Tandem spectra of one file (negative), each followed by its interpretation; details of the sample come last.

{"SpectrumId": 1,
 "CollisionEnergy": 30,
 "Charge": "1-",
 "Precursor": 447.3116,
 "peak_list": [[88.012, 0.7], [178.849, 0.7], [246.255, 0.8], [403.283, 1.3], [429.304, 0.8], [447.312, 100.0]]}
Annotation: Best ion formula, uncertain: C27H43O5-. RT 12.8 min.

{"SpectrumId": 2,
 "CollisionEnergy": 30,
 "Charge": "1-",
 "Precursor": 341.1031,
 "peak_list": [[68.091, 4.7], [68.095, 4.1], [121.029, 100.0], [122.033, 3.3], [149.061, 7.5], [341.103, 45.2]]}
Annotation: Ion C19H17O6-, likely [M-H]- of C19H18O6; structure open. RT 12.8 min.
Fragment ions: 341.103 C19H17O6- precursor | 149.061 C9H9O2- | 121.029 C7H5O2-

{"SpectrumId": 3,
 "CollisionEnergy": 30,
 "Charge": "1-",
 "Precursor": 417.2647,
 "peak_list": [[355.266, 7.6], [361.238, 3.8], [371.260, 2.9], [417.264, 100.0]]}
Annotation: Composition C25H37O5-; not identified further. RT 12.8 min.

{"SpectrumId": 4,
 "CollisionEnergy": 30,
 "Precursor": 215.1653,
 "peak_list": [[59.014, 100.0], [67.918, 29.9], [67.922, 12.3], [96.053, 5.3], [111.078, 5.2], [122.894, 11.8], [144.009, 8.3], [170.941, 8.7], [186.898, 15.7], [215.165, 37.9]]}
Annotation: Composition C12H23O3-; not identified further. A better scan would help confirm this. RT 12.8 min.
Possible structures for C12H24O3 [M-H]- (probability): 3-hydroxylauric acid, CCCCCCCCCC(O)CC(=O)O: 19% | other: 81%
Fragment ions: 215.165 C12H23O3- precursor | 59.014 C2H3O2-

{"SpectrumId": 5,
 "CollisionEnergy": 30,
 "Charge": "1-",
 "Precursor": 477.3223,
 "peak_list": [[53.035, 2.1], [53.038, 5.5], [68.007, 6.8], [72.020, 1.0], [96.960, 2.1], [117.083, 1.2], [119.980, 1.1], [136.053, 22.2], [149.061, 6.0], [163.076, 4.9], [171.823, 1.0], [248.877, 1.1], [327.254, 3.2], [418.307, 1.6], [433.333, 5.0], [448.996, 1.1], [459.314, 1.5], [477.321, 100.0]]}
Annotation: Best ion formula, uncertain: C28H45O6-. RT 12.8 min.
Fragment ions: 477.321 C28H45O6- precursor | 327.254 C19H35O4- | 163.076 C10H11O2- | 149.061 C9H9O2- | 136.053 C8H8O2-•

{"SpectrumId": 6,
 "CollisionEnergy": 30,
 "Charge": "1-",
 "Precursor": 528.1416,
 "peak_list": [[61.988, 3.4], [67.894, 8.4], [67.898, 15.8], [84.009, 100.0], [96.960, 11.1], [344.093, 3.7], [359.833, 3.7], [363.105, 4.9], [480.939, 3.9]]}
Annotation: Unassigned. RT 12.8 min.

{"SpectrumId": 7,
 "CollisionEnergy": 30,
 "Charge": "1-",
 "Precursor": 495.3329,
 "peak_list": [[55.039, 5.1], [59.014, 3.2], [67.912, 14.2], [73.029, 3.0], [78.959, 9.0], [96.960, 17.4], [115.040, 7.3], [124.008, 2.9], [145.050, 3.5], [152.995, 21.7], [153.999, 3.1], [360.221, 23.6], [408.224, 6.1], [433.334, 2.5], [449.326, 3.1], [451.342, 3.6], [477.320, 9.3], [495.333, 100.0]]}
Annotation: Best ion formula, uncertain: C28H47O7-. RT 12.9 min.

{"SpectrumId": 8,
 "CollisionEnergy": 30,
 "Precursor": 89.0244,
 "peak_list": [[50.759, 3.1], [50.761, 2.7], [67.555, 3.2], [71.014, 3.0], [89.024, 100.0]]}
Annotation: Composition C3H5O3-; not identified further. A better scan would help confirm this. RT 12.9 min.

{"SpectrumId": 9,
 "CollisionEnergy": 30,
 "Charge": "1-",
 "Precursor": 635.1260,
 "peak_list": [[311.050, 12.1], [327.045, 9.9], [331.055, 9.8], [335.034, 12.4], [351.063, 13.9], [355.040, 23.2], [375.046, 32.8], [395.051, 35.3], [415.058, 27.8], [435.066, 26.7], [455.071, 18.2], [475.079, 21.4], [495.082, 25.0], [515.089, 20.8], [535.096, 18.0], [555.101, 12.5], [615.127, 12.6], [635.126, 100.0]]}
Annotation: Ranked ion formulas (unconfirmed): C39H21F2N2O3S-, score 0.15. RT 12.9 min.

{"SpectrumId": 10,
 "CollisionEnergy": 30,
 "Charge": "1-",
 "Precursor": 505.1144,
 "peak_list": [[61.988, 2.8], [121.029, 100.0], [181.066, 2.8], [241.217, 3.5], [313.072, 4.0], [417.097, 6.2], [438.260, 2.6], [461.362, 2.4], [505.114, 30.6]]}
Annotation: Best ion formula, uncertain: C27H21O10-. RT 12.9 min.
Fragment ions: 505.114 C27H21O10- precursor | 417.097 C24H17O7- (loss of C3H4O3) | 313.072 C17H13O6- | 121.029 C7H5O2-

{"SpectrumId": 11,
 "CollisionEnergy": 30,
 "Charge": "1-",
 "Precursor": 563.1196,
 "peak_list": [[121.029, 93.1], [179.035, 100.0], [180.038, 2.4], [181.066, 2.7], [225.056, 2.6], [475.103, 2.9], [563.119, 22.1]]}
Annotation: Ion C29H23O12-, likely [M-H]- of C29H24O12; structure open. RT 12.9 min.
Fragment ions: 563.119 C29H23O12- precursor | 179.035 C9H7O4- | 121.029 C7H5O2-

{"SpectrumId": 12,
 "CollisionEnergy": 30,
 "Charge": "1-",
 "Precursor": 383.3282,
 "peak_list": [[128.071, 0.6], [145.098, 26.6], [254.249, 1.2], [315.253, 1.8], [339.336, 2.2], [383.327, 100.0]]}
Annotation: [M-H]- of C22H44N2O3; a weak lead is 2-amino-6-(hexadecanoylamino)hexanoic acid, CCCCCCCCCCCCCCCC(=O)NCCCCC(N)C(=O)O or something close to it. Likely class: Carboxylic acids and derivatives. RT 12.9 min.
Possible structures for C22H44N2O3 [M-H]- (probability): 2-amino-6-(hexadecanoylamino)hexanoic acid, CCCCCCCCCCCCCCCC(=O)NCCCCC(N)C(=O)O: 67% | Lys-C16:0, CCCCCCCCCCCCCCCC(=O)NC(CCCCN)C(=O)O: 5% | other: 28%
Fragment ions: 383.327 C22H43N2O3- precursor | 254.249 C16H32NO- | 145.098 C6H13N2O2-

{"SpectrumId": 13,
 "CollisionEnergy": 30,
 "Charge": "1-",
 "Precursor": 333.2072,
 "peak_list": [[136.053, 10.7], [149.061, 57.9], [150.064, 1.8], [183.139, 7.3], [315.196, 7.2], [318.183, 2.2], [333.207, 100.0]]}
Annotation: [M-H]- of C20H30O4; best candidate, uncertain: 7'-Carboxy-gamma-chromanol, Cc1c(O)cc2c(c1C)OC(C)(CCCC(C)CCC(=O)O)CC2. Likely class: Benzopyrans. RT 13.0 min.
Possible structures for C20H30O4 [M-H]- (probability): 7'-Carboxy-gamma-chromanol, Cc1c(O)cc2c(c1C)OC(C)(CCCC(C)CCC(=O)O)CC2: 56% | other: 44%
Fragment ions: 333.207 C20H29O4- precursor | 315.196 C20H27O3- (loss of H2O) | 183.139 C11H19O2- | 149.061 C9H9O2- | 136.053 C8H8O2-•

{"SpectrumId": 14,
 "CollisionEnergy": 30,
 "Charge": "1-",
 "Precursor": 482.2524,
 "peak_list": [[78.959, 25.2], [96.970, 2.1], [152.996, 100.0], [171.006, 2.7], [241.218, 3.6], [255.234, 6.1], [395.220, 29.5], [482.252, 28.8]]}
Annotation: A weak lead: LPS 15:0, C21H42NO9P, [M-H]-. RT 13.0 min.
Fragment ions: 482.252 C21H41NO9P- precursor | 395.220 C18H36O7P- (loss of C3H5NO2) | 152.996 C3H6O5P- | 78.959 O3P-

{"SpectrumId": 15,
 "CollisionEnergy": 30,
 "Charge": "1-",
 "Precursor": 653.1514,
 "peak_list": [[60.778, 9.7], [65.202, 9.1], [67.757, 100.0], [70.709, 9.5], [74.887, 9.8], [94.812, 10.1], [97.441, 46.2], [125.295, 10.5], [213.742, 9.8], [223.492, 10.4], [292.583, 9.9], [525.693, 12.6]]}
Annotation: Best ion formula, uncertain: C32H29O15-. A better scan would help confirm this. Much of the strong signal is not assigned to this ion. RT 13.0 min.

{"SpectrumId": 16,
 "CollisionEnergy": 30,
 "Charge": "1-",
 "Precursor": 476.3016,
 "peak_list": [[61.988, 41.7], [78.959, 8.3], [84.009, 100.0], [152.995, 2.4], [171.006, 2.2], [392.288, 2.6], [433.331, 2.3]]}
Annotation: Best ion formula, uncertain: C27H42NO6-. This spectrum alone may not be enough to confirm it. RT 13.0 min.
Fragment ions: 84.009 C3H2NO2-

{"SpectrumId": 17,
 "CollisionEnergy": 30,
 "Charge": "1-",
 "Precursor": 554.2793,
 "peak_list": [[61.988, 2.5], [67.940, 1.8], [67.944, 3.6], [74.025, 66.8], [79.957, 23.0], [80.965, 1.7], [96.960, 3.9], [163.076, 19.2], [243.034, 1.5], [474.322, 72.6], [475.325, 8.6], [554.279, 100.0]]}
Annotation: Losses from the precursor: SO3 to 474.322. Ranked ion formulas (unconfirmed): C28H44NO8S-, score 0.47. RT 13.0 min.

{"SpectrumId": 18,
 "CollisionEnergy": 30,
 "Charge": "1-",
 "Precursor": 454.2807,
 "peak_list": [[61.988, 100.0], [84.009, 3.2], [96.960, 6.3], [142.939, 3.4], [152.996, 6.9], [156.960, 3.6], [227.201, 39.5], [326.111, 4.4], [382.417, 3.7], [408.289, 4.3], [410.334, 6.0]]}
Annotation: Best ion formula, uncertain: C24H40NO7-. A better scan would help confirm this. RT 13.0 min.
Fragment ions: 227.201 C14H27O2-

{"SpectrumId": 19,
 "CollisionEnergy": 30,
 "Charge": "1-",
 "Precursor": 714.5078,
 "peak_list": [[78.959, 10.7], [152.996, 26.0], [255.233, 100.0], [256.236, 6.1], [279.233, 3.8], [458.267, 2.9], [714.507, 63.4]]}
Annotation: Ion C39H73NO8P-, likely [M-H]- of C39H74NO8P; structure open. RT 13.0 min.
Possible structures for C39H74NO8P [M-H]- (probability): LNAPE 16:0/N-18:2, CCCCCC=CCC=CCCCCCCCC(=O)NCCOP(=O)(O)OCC(O)COC(=O)CCCCCCCCCCCCCCC: 17% | CCCC=CCC=CCCCCCCCC(=O)NCCOP(=O)(O)OCC(O)COC(=O)CCCCCCCCCCCCCCCCC: 4% | CCCCC=CCC=CCCCCCCCC(=O)NCCOP(=O)(O)OCC(O)COC(=O)CCCCCCCCCCCCCCCC: 4% | CCCCCCC=CCC=CCCCCCCCC(=O)NCCOP(=O)(O)OCC(O)COC(=O)CCCCCCCCCCCCCC: 4% | other: 71%
Fragment ions: 714.507 C39H73NO8P- precursor | 255.233 C16H31O2- | 152.996 C3H6O5P- | 78.959 O3P-

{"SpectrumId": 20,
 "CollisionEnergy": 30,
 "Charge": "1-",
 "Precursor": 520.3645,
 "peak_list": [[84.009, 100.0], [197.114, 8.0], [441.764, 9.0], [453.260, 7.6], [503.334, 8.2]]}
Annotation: Ranked ion formulas (unconfirmed): C30H50NO6-, score 0.69. Top candidate: [M-H]- of C30H51NO6. RT 13.0 min.

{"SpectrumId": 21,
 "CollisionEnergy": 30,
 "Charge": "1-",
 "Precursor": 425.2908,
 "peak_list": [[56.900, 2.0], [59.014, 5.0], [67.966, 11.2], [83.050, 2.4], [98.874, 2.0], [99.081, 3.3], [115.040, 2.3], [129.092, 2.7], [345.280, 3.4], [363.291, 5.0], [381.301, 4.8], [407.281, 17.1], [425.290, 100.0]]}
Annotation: Ion C24H41O6-, likely [M-H]- of C24H42O6; structure open. RT 13.0 min.

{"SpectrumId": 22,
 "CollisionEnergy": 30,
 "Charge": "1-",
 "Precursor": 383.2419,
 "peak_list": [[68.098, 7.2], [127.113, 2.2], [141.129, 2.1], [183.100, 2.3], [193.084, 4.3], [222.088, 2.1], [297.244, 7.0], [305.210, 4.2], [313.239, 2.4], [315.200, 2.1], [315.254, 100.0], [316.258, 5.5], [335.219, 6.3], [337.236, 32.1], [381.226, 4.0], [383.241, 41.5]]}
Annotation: Best ion formula, uncertain: C19H36NaO6-. This ion alone may not settle the call. RT 13.1 min.
Fragment ions: 383.241 C19H36NaO6- precursor | 337.236 C18H34NaO4- (loss of CH2O2) | 335.219 C18H32NaO4- (loss of CH4O2) | 315.254 C18H35O4- (loss of CHNaO2) | 305.210 C17H30NaO3- (loss of C2H6O3) | 193.084 C9H14NaO3-

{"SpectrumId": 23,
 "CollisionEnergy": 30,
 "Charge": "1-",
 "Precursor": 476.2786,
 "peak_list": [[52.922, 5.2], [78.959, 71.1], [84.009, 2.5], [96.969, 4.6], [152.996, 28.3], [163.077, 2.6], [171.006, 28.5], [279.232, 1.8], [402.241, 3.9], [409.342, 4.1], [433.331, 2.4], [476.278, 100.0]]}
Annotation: Likely GP-NAE 18:2, CCCCCC=CCC=CCCCCCCCC(=O)NCCOP(=O)(O)OCC(O)CO or a close isomer (C23H44NO7P, [M-H]-). Likely class: Glycerophospholipids. RT 13.1 min.
Possible structures for C23H44NO7P [M-H]- (probability): GP-NAE 18:2, CCCCCC=CCC=CCCCCCCCC(=O)NCCOP(=O)(O)OCC(O)CO: 77% | other: 23%
Fragment ions: 476.278 C23H43NO7P- precursor | 402.241 C20H37NO5P- (loss of C3H6O2) | 171.006 C3H8O6P- | 152.996 C3H6O5P- | 96.969 H2O4P- | 78.959 O3P-

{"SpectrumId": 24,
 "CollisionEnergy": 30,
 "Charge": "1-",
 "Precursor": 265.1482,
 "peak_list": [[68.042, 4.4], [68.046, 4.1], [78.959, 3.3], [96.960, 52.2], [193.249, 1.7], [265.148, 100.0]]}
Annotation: Ion C12H25O4S-, likely [M-H]- of C12H26O4S; structure open. RT 13.1 min.
Possible structures for C12H26O4S [M-H]- (probability): Dodecyl sulfate, CCCCCCCCCCCCOS(=O)(=O)O: 30% | dodecan-5-yl hydrogen sulfate, CCCCCCCC(CCCC)OS(=O)(=O)O: 4% | dodecan-4-yl hydrogen sulfate, CCCCCCCCC(CCC)OS(=O)(=O)O: 4% | other: 62%
Fragment ions: 265.148 C12H25O4S- precursor | 96.960 HO4S-

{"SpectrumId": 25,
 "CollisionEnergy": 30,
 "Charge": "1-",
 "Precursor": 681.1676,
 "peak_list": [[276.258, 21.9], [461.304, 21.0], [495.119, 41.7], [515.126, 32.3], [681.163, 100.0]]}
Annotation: Best ion formula, uncertain: C30H33O18-. RT 13.1 min.

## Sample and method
Mass spectrometer: Thermo Scientific Q Exactive Plus
